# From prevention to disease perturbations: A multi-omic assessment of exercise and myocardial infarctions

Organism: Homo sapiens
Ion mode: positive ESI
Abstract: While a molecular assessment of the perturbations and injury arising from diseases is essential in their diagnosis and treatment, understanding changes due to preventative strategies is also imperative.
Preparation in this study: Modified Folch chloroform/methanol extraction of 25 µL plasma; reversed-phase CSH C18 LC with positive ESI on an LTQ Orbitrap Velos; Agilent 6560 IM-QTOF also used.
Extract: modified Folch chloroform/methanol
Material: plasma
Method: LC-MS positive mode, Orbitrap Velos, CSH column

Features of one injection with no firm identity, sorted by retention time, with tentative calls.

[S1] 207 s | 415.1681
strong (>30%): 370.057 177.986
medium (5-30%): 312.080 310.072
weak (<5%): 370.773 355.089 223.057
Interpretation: Ion formula probably C22H27N2O4S+. This scan alone may not settle the call. Some main peaks are unassigned, so the spectrum may be mixed.

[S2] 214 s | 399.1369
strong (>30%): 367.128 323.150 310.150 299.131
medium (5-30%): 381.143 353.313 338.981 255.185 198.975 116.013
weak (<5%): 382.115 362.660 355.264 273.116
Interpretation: Ion formula probably C21H23N2O4S+. This scan alone may not settle the call.

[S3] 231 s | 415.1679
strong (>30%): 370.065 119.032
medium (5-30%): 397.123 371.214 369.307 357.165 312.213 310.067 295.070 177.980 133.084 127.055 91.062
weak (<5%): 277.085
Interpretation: The ion is C22H27N2O4S+. This scan alone may not settle the call. Some main peaks are unassigned, so the spectrum may be mixed.

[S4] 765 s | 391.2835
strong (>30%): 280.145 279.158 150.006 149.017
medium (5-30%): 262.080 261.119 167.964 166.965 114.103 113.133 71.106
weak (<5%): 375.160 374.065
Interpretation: Ion formula probably C24H39O4+. Some main peaks are unassigned, so the spectrum may be mixed.

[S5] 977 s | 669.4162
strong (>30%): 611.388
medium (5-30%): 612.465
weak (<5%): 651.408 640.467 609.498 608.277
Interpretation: Candidate ion formulas, none certain: C31H61N2O13+, score 0.31. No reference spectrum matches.

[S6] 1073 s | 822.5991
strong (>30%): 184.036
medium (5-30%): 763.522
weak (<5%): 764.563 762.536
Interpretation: Ion formula probably C47H85NO8P+.
Peak formulas, by exact mass: 184.036 C4H11NO5P+

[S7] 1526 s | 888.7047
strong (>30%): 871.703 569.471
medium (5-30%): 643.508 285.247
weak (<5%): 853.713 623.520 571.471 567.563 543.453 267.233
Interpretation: Ion formula probably C57H94NO6+. Class: Glycerolipids.
Peak formulas, by exact mass: 871.703 C57H93NO5+•; 643.508 C44H67O3+; 569.471 C41H61O+

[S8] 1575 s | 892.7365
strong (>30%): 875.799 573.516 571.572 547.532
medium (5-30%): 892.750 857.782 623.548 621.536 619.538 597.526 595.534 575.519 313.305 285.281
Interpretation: Ion formula probably C57H98NO6+.

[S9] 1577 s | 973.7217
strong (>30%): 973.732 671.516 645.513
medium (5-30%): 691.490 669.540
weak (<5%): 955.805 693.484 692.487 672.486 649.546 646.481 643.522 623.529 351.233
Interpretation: The ion is C63H98NaO6+. This scan alone may not settle the call.
Peak formulas, by exact mass: 973.732 precursor; 693.484 C45H66NaO4+
